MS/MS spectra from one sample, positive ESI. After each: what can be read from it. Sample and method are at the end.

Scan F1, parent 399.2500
[55.055,224][C4H7+]  [57.070,431][C4H9+]  [71.086,107][C5H11+]  [80.948,109]  [81.070,103][C6H9+]  [83.086,213][C6H11+]  [95.086,221][C7H11+]  [199.073,389][C6H16O5P+]  [311.293,1000]  [337.310,313]
Assignment: Best ion formula, uncertain: C18H40O7P+. A better scan would help confirm this. Retention 5.0 min.

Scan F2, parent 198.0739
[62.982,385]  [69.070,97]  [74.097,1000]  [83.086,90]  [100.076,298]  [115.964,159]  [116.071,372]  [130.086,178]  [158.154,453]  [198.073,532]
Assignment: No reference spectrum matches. Formula: undetermined. Low-mass fragments fit 116.071 C5H10NO2+, 74.097 C4H12N+, 69.070 C5H9+. Retention 5.0 min.

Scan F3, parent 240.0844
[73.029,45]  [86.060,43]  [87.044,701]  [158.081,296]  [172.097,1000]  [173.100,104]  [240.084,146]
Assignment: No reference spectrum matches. Candidate ion formulas, none certain: C9H15NNaO5+ (82% of fragment height). Low-mass fragments fit 87.044 C4H7O2+. Retention 5.0 min.

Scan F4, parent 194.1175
[58.066,169][C3H8N+]  [89.060,21]  [135.044,480][C8H7O2+ (C3H9N lost)]  [136.047,40]  [138.066,72]  [194.118,1000][C11H16NO2+ precursor]
Assignment: Tentatively (4-carboxyphenyl)methyl-trimethylazanium, C[N+](C)(C)Cc1ccc(C(=O)O)cc1 or a related isomer (C11H16NO2, [M]+). Retention 5.0 min.
Structure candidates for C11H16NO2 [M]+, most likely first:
- 39% (4-carboxyphenyl)methyl-trimethylazanium, C[N+](C)(C)Cc1ccc(C(=O)O)cc1
- 6% (3-carboxyphenyl)methyl-trimethylazanium, C[N+](C)(C)Cc1cccc(C(=O)O)c1
- 55% none of these

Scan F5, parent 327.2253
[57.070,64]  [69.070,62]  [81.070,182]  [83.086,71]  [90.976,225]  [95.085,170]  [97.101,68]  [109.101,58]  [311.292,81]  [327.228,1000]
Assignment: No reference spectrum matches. Formula: undetermined. Low-mass fragments fit 109.101 C8H13+, 97.101 C7H13+, 95.085 C7H11+, 83.086 C6H11+, 81.070 C6H9+, 69.070 C5H9+, 57.070 C4H9+. Retention 5.0 min.

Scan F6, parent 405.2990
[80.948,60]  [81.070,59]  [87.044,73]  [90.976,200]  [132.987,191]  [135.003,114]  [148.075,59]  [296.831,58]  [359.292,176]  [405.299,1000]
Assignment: Best ion formula, uncertain: C25H41O4+. A better scan would help confirm this. Retention 5.0 min.

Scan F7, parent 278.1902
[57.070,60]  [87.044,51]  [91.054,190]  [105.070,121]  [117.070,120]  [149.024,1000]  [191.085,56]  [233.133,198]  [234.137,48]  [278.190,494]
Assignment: The ion is C20H24N+. Retention 5.0 min.

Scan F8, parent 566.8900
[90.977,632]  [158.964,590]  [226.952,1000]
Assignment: Likely inorganic or metal-containing ion. Retention 5.1 min.

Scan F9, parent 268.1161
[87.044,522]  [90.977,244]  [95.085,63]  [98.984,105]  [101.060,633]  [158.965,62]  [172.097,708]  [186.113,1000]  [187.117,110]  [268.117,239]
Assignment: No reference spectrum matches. Candidate ion formulas, none certain: C13H18NO5+ (72% of fragment height). Low-mass fragments fit 95.085 C7H11+, 87.044 C4H7O2+. Retention 5.1 min.

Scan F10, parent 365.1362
[57.070,312][C4H9+]  [71.086,211][C5H11+]  [73.029,404][C3H5O2+]  [85.101,201][C6H13+]  [89.060,1000]  [90.977,383]  [133.086,213]  [151.097,746][C6H15O4+]  [158.965,128]  [365.136,578][C20H22NaO5+ precursor]
Assignment: Best ion formula, uncertain: C20H22NaO5+. This ion alone may not settle the call. Retention 5.1 min.

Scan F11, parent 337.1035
[57.070,64][C4H9+]  [69.070,32][C5H9+]  [71.086,23][C5H11+]  [81.070,24][C6H9+]  [83.085,28][C6H11+]  [90.976,87]  [95.085,63][C7H11+]  [158.963,51]  [184.888,26]  [337.103,1000][C18H18NaO5+ precursor]
Assignment: Likely formula C18H18O5 ([M+Na]+, ion C18H18NaO5+). A better scan would help confirm this. Retention 5.1 min.

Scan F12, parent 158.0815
[57.070,47][C4H9+]  [73.029,846][C3H5O2+ (C4H7NO lost)]  [86.060,240][C4H8NO+ (C3H4O2 lost)]  [87.044,359][C4H7O2+ (C3H5NO lost)]  [90.977,1000]  [102.091,203][C5H12NO+ (C2O2 lost)]  [112.076,50][C6H10NO+ (CH2O2 lost)]  [158.081,586][C7H12NO3+ precursor]
Assignment: Best ion formula, uncertain: C7H12NO3+. Retention 5.1 min.

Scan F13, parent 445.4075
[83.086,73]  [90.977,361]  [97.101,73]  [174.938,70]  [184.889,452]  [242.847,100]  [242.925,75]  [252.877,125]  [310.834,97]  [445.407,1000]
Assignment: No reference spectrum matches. Formula: undetermined. Low-mass fragments fit 97.101 C7H13+, 83.086 C6H11+. Retention 5.1 min.

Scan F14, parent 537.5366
[281.295,292][C18H37N2+]  [282.278,1000][C18H36NO+]  [283.282,202]  [299.305,233][C18H39N2O+]  [537.535,49][C34H69N2O2+ precursor]
Assignment: Tentatively N-[2-(hexadecanoylamino)ethyl]hexadecanamide, CCCCCCCCCCCCCCCC(=O)NCCNC(=O)CCCCCCCCCCCCCCC or a related isomer (C34H68N2O2, [M+H]+). Likely class: Fatty Acyls. Retention 5.2 min.
Structure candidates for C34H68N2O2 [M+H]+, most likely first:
- 68% N-[2-(hexadecanoylamino)ethyl]hexadecanamide, CCCCCCCCCCCCCCCC(=O)NCCNC(=O)CCCCCCCCCCCCCCC
- 32% none of these

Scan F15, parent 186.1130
[60.045,64][C2H6NO+]  [87.044,249][C4H7O2+ (C5H9NO lost)]  [101.060,1000][C5H9O2+ (C4H7NO lost)]  [102.063,52]  [116.107,50][C6H14NO+ (C3H2O2 lost)]  [116.972,67]  [117.980,115]  [119.975,72]  [121.967,54]  [186.113,283][C9H16NO3+ precursor]
Assignment: Best ion formula, uncertain: C9H16NO3+. Retention 5.2 min.

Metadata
Source: Homo sapiens
Mass spectrometer: Q Exactive
Extract: ethanol-water (9:1)
Run type: standard
Method: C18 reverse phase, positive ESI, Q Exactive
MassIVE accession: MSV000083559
